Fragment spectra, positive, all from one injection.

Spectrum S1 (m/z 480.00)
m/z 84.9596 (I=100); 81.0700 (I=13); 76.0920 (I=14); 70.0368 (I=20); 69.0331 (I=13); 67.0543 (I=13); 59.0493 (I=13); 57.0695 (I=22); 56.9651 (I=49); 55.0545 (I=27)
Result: Small ions: 81.0700 C6H9+, 67.0543 C5H7+, 59.0493 C3H7O+, 57.0695 C4H9+, 55.0545 C4H7+. It comes off at 7.5 min.

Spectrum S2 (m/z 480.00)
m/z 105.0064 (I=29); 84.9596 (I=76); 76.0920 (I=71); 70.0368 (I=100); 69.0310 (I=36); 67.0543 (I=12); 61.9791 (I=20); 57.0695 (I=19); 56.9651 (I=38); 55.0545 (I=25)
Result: Small ions: 67.0543 C5H7+, 57.0695 C4H9+, 55.0545 C4H7+. It comes off at 7.5 min.

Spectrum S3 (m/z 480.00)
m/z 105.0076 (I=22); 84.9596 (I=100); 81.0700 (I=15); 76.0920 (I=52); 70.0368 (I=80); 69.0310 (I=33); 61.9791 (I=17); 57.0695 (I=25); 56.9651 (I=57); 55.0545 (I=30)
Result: Small ions: 81.0700 C6H9+, 57.0695 C4H9+, 55.0545 C4H7+. It comes off at 7.5 min.

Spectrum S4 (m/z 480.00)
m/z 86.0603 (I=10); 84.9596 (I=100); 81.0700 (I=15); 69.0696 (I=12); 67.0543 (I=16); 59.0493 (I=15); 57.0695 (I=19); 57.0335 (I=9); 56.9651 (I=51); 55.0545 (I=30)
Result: Small ions: 86.0603 C4H8NO+, 81.0700 C6H9+, 69.0696 C5H9+, 67.0543 C5H7+, 59.0493 C3H7O+, 57.0695 C4H9+, 57.0335 C3H5O+, 55.0545 C4H7+. It comes off at 7.4 min.

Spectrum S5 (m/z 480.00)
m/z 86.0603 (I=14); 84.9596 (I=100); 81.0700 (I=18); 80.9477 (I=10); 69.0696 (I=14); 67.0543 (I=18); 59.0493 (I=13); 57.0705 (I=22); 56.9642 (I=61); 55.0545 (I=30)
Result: Small ions: 86.0603 C4H8NO+, 81.0700 C6H9+, 69.0696 C5H9+, 67.0543 C5H7+, 59.0493 C3H7O+, 55.0545 C4H7+. It comes off at 7.4 min.

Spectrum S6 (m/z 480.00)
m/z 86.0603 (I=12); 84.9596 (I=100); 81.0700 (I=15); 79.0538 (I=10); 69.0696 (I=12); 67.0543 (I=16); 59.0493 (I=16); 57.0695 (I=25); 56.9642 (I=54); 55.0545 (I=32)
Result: Small ions: 86.0603 C4H8NO+, 81.0700 C6H9+, 69.0696 C5H9+, 67.0543 C5H7+, 59.0493 C3H7O+, 57.0695 C4H9+, 55.0545 C4H7+. It comes off at 7.4 min.

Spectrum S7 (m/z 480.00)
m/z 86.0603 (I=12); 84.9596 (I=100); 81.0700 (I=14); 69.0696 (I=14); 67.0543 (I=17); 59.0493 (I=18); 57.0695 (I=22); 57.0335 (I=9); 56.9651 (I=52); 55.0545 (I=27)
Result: Small ions: 86.0603 C4H8NO+, 81.0700 C6H9+, 69.0696 C5H9+, 67.0543 C5H7+, 59.0493 C3H7O+, 57.0695 C4H9+, 57.0335 C3H5O+, 55.0545 C4H7+. It comes off at 7.4 min.

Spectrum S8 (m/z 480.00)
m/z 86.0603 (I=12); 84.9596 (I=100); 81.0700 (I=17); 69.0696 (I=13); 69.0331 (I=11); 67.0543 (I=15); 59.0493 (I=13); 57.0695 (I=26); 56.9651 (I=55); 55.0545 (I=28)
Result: Small ions: 86.0603 C4H8NO+, 81.0700 C6H9+, 69.0696 C5H9+, 67.0543 C5H7+, 59.0493 C3H7O+, 57.0695 C4H9+, 55.0545 C4H7+. It comes off at 7.4 min.

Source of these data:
Source given for the study: Water
Preparation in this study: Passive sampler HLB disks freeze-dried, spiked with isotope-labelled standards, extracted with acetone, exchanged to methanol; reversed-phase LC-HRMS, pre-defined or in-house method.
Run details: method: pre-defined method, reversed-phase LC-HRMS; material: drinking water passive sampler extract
Tags: Network
